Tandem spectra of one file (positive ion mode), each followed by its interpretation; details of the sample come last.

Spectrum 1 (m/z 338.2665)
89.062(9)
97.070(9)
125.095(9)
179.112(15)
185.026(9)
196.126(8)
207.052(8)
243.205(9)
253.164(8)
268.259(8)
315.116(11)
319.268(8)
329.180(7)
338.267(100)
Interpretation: Best ion formula, uncertain: C18H37NNaO3+. Another ion of the same compound would help confirm this. RT 5.8 min.

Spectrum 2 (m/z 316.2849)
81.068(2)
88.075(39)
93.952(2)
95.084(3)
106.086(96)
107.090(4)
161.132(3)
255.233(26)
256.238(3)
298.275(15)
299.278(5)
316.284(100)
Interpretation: Tentatively N,N-bis(2-hydroxyethyl)tetradecanamide, CCCCCCCCCCCCCC(=O)N(CCO)CCO or a related isomer (C18H37NO3, [M+H]+). A better scan would help confirm this. (p = 0.62). RT 5.8 min.
Possible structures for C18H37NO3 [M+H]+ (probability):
N,N-bis(2-hydroxyethyl)tetradecanamide, CCCCCCCCCCCCCC(=O)N(CCO)CCO (62%)
not listed (38%)
Assigned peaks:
m/z 316.284 C18H38NO3+ precursor
m/z 106.086 C4H12NO2+
m/z 88.075 C4H10NO+

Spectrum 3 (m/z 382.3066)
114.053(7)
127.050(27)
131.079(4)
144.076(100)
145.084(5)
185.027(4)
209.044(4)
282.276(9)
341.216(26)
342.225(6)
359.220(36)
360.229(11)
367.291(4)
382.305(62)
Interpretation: Best ion formula, uncertain: C21H40N3O3+. A better scan would help confirm this. (p = 0.79). RT 6.0 min.
Assigned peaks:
m/z 382.305 C21H40N3O3+ precursor
m/z 144.076 C5H10N3O2+
m/z 127.050 C5H7N2O2+

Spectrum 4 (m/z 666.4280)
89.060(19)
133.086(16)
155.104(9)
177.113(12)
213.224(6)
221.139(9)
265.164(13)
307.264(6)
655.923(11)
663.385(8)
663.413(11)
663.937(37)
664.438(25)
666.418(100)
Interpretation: Low-mass fragments fit 133.086 C6H13O3+, 89.060 C4H9O2+. Possible markers: 133.086 (polyethylene glycol unit), 89.060 (polyethylene glycol unit). Formula: undetermined. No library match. RT 6.0 min.

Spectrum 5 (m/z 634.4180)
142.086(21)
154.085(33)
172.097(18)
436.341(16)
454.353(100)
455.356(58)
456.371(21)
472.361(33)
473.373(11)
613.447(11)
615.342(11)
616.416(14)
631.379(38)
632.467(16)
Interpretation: Precursor loses C6H12O6 to 454.353. Low-mass fragments fit 172.097 C8H14NO3+, 142.086 C7H12NO2+. Formula: undetermined. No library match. RT 5.9 min.

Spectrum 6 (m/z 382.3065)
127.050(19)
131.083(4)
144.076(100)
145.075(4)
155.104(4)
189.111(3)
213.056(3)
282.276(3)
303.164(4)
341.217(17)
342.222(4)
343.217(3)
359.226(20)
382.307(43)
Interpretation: Best ion formula, uncertain: C21H40N3O3+. A better scan would help confirm this. (p = 0.79). RT 6.0 min.
Assigned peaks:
m/z 382.307 C21H40N3O3+ precursor
m/z 144.076 C5H10N3O2+
m/z 127.050 C5H7N2O2+

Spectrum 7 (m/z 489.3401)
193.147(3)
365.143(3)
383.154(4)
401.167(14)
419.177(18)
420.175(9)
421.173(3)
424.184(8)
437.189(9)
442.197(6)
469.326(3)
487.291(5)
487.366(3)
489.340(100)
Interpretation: Composition C24H50NaO8+; not identified further. Another ion of the same compound would help confirm this. RT 5.7 min.

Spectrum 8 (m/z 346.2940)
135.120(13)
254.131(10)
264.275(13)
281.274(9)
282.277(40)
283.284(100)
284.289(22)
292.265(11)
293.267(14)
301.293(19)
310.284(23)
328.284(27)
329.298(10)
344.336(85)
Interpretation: Composition C19H40NO4+; not identified further. A better scan would help confirm this. RT 5.8 min.

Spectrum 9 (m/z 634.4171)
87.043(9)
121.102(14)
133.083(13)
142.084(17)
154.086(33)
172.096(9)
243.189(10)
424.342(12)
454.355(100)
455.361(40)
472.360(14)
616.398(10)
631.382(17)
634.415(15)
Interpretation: Precursor loses C6H12O6 to 454.355. Low-mass fragments fit 154.086 C8H12NO2+, 87.043 C4H7O2+. Formula: undetermined. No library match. RT 5.8 min.

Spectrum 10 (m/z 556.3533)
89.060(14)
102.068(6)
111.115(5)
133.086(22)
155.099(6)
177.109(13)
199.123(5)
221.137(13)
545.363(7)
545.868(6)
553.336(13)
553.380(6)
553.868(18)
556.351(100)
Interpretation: Low-mass fragments fit 133.086 C6H13O3+, 89.060 C4H9O2+. Possible markers: 133.086 (polyethylene glycol unit), 89.060 (polyethylene glycol unit). Formula: undetermined. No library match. RT 6.0 min.

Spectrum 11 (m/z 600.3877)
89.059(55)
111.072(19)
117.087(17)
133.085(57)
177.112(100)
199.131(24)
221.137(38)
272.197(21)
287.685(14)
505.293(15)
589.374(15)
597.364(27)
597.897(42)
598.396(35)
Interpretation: Best ion formula, uncertain: C33H55NNaO7+. RT 6.0 min.

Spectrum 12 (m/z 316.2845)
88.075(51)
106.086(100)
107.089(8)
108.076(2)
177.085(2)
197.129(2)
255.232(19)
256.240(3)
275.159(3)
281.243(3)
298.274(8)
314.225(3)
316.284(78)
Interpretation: Likely N,N-bis(2-hydroxyethyl)tetradecanamide, CCCCCCCCCCCCCC(=O)N(CCO)CCO or a close isomer (C18H37NO3, [M+H]+). Class: Fatty Acyls. (p = 0.72). RT 5.8 min.
Possible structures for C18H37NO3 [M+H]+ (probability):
N,N-bis(2-hydroxyethyl)tetradecanamide, CCCCCCCCCCCCCC(=O)N(CCO)CCO (72%)
not listed (28%)
Assigned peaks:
m/z 316.284 C18H38NO3+ precursor
m/z 298.274 C18H36NO2+ (loss of H2O)
m/z 255.232 C16H31O2+ (loss of C2H7NO)
m/z 106.086 C4H12NO2+
m/z 88.075 C4H10NO+

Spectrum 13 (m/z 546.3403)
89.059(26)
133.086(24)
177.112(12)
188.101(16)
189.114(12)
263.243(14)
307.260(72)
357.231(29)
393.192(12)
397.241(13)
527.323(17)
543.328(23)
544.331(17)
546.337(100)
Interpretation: Low-mass fragments fit 133.086 C6H13O3+, 89.059 C4H9O2+. Possible markers: 133.086 (polyethylene glycol unit), 89.059 (polyethylene glycol unit). Formula: undetermined. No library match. RT 5.9 min.

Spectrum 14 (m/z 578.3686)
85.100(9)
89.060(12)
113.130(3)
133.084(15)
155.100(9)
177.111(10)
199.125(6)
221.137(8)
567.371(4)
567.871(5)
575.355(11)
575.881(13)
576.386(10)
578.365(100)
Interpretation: Best ion formula, uncertain: C32H52NO8+. Another ion of the same compound would help confirm this. RT 6.0 min.

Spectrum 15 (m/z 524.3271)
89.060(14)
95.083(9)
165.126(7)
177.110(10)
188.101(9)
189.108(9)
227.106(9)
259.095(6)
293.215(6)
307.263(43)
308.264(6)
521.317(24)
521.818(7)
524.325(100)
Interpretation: Low-mass fragments fit 89.060 C4H9O2+. Possible markers: 89.060 (polyethylene glycol unit). Formula: undetermined. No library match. RT 5.9 min.
